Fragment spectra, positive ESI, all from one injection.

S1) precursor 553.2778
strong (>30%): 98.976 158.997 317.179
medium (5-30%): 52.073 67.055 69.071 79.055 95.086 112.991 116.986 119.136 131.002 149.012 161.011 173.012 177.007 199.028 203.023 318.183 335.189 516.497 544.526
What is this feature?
Low-mass fragments fit 95.086 C7H11+, 79.055 C6H7+, 69.071 C5H9+. Eluted at 5.7 min.

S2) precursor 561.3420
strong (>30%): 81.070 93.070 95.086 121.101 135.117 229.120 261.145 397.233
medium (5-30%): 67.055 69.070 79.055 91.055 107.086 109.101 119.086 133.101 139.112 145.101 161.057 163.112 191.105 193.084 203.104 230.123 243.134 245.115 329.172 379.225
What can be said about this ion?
Low-mass fragments fit 163.112 C11H15O+, 145.101 C11H13+, 139.112 C9H15O+, 135.117 C10H15+, 119.086 C9H11+, 109.101 C8H13+, 107.086 C8H11+, 95.086 C7H11+, 93.070 C7H9+, 91.055 C7H7+, 81.070 C6H9+, 79.055 C6H7+, 69.070 C5H9+, 67.055 C5H7+. Eluted at 5.8 min.

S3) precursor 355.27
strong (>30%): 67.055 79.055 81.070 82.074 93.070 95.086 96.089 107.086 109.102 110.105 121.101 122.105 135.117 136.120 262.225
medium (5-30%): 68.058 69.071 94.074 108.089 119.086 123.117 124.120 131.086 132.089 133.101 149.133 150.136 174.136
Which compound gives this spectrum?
Low-mass fragments fit 149.133 C11H17+, 135.117 C10H15+, 131.086 C10H11+, 123.117 C9H15+, 119.086 C9H11+, 109.102 C8H13+, 107.086 C8H11+, 95.086 C7H11+, 93.070 C7H9+, 81.070 C6H9+, 79.055 C6H7+, 69.071 C5H9+, 67.055 C5H7+. Eluted at 5.7 min.

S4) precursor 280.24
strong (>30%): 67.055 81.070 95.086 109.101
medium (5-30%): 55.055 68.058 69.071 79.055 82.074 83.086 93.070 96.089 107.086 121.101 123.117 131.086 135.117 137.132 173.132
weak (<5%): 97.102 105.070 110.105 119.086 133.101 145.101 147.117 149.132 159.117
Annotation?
Low-mass fragments fit 137.132 C10H17+, 135.117 C10H15+, 123.117 C9H15+, 109.101 C8H13+, 107.086 C8H11+, 95.086 C7H11+, 93.070 C7H9+, 83.086 C6H11+, 81.070 C6H9+, 79.055 C6H7+, 69.071 C5H9+, 67.055 C5H7+, 55.055 C4H7+. Eluted at 5.7 min.

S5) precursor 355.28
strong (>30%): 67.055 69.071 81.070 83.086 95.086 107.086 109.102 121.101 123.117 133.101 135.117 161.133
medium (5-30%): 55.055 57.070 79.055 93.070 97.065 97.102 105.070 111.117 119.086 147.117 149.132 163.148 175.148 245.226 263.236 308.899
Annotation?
Low-mass fragments fit 149.132 C11H17+, 147.117 C11H15+, 135.117 C10H15+, 123.117 C9H15+, 119.086 C9H11+, 111.117 C8H15+, 109.102 C8H13+, 107.086 C8H11+, 105.070 C8H9+, 97.102 C7H13+, 97.065 C6H9O+, 95.086 C7H11+, 93.070 C7H9+, 83.086 C6H11+, 81.070 C6H9+, 79.055 C6H7+, 69.071 C5H9+, 67.055 C5H7+, 57.070 C4H9+, 55.055 C4H7+. Eluted at 5.6 min.

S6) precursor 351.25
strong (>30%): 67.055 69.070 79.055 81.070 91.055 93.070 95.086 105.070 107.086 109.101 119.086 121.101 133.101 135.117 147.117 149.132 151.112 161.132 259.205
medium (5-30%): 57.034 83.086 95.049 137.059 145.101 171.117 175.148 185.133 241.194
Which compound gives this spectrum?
Low-mass fragments fit 147.117 C11H15+, 145.101 C11H13+, 135.117 C10H15+, 119.086 C9H11+, 109.101 C8H13+, 107.086 C8H11+, 105.070 C8H9+, 95.086 C7H11+, 95.049 C6H7O+, 93.070 C7H9+, 91.055 C7H7+, 83.086 C6H11+, 81.070 C6H9+, 79.055 C6H7+, 69.070 C5H9+, 67.055 C5H7+, 57.034 C3H5O+. Eluted at 5.6 min.

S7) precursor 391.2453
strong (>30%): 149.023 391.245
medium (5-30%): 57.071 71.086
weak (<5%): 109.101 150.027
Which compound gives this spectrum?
Low-mass fragments fit 71.086 C5H11+, 57.071 C4H9+. Eluted at 5.6 min.

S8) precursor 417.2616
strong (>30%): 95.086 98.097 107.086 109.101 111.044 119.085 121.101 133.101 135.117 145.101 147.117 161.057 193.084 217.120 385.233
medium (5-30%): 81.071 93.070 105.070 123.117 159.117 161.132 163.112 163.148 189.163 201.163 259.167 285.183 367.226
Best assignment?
Low-mass fragments fit 163.148 C12H19+, 163.112 C11H15O+, 161.132 C12H17+, 159.117 C12H15+, 147.117 C11H15+, 145.101 C11H13+, 135.117 C10H15+, 123.117 C9H15+, 119.085 C9H11+, 111.044 C6H7O2+, 109.101 C8H13+, 107.086 C8H11+, 105.070 C8H9+, 98.097 C6H12N+, 95.086 C7H11+, 93.070 C7H9+, 81.071 C6H9+. Eluted at 5.7 min.

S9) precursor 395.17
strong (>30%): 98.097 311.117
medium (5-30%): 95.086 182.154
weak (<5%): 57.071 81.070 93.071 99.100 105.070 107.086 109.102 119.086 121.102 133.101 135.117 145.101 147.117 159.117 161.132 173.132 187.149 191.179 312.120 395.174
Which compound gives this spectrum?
Low-mass fragments fit 98.097 C6H12N+, 95.086 C7H11+. Eluted at 5.7 min.

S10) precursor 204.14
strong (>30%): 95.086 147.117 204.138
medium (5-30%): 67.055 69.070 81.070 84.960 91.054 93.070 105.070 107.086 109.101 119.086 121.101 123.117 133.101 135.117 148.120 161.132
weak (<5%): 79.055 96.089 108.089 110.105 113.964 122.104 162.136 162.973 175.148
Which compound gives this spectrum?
Low-mass fragments fit 161.132 C12H17+, 147.117 C11H15+, 135.117 C10H15+, 123.117 C9H15+, 119.086 C9H11+, 109.101 C8H13+, 107.086 C8H11+, 105.070 C8H9+, 95.086 C7H11+, 93.070 C7H9+, 91.054 C7H7+, 81.070 C6H9+, 79.055 C6H7+, 69.070 C5H9+, 67.055 C5H7+. Eluted at 5.6 min.

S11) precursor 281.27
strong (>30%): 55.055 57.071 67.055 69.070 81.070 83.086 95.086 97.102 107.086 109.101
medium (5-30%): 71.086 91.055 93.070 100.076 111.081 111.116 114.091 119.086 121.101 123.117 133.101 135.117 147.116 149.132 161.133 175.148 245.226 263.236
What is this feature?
Low-mass fragments fit 81.070 C6H9+, 71.086 C5H11+, 69.070 C5H9+, 67.055 C5H7+, 57.071 C4H9+. Eluted at 5.6 min.

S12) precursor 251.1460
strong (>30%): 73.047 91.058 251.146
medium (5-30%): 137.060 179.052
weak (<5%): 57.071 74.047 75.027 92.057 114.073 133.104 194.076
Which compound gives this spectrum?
Reads as metal adduct ion. Eluted at 5.6 min.

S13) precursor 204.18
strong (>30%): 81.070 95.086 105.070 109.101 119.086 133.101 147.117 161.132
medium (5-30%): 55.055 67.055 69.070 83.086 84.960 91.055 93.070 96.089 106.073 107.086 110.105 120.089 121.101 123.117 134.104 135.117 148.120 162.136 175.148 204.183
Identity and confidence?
Not annotated. Eluted at 5.8 min.

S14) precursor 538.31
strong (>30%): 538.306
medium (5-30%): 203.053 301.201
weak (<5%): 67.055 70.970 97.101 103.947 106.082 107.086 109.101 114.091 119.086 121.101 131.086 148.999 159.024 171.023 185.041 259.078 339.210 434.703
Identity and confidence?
Low-mass fragments fit 131.086 C10H11+, 119.086 C9H11+, 109.101 C8H13+, 107.086 C8H11+, 97.101 C7H13+, 67.055 C5H7+. Eluted at 5.6 min.

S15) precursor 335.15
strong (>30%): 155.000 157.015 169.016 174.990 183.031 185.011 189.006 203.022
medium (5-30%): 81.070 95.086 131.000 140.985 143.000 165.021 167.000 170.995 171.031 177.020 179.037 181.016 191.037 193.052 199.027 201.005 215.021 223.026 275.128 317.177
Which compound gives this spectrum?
Probably not a sample metabolite as such: nickel adduct ion, NiC16H27N3O+. Eluted at 5.7 min.

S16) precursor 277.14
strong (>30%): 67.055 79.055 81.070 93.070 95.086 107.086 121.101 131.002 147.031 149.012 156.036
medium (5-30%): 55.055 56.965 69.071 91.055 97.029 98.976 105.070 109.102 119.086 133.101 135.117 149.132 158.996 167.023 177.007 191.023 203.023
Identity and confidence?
Low-mass fragments fit 149.132 C11H17+, 135.117 C10H15+, 119.086 C9H11+, 109.102 C8H13+, 107.086 C8H11+, 105.070 C8H9+, 97.029 C5H5O2+, 95.086 C7H11+, 93.070 C7H9+, 91.055 C7H7+, 81.070 C6H9+, 79.055 C6H7+, 69.071 C5H9+, 67.055 C5H7+. Eluted at 5.7 min.

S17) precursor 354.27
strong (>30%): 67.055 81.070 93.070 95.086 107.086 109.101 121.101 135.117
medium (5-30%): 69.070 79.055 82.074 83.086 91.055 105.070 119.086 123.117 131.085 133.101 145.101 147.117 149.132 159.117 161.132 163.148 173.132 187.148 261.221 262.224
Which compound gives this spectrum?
Low-mass fragments fit 149.132 C11H17+, 147.117 C11H15+, 145.101 C11H13+, 135.117 C10H15+, 131.085 C10H11+, 123.117 C9H15+, 119.086 C9H11+, 109.101 C8H13+, 107.086 C8H11+, 105.070 C8H9+, 95.086 C7H11+, 93.070 C7H9+, 91.055 C7H7+, 83.086 C6H11+, 81.070 C6H9+, 79.055 C6H7+, 69.070 C5H9+, 67.055 C5H7+. Eluted at 5.6 min.

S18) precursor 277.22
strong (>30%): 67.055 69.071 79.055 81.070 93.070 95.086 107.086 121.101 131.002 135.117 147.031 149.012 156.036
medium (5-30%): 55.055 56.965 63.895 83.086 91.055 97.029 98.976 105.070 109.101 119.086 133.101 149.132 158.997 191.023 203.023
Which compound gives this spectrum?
Low-mass fragments fit 69.071 C5H9+, 67.055 C5H7+. Eluted at 5.7 min.

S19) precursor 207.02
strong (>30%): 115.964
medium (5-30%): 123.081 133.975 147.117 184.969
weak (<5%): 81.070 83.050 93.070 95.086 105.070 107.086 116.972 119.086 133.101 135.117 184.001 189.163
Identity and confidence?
Reads as inorganic or metal-containing ion. A better scan would help confirm this. Eluted at 5.7 min.

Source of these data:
Organism: Euphorbiaceae
Acquired on: Q-Exactive Plus
Preparation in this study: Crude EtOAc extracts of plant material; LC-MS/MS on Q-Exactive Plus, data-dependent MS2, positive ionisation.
Material: plant crude extract
Method: Q-Exactive Plus, ddMS2, positive mode
Extract: ethyl acetate
Setting: New Caledonia
Title: New Caledonian Euphorbiaceae part2
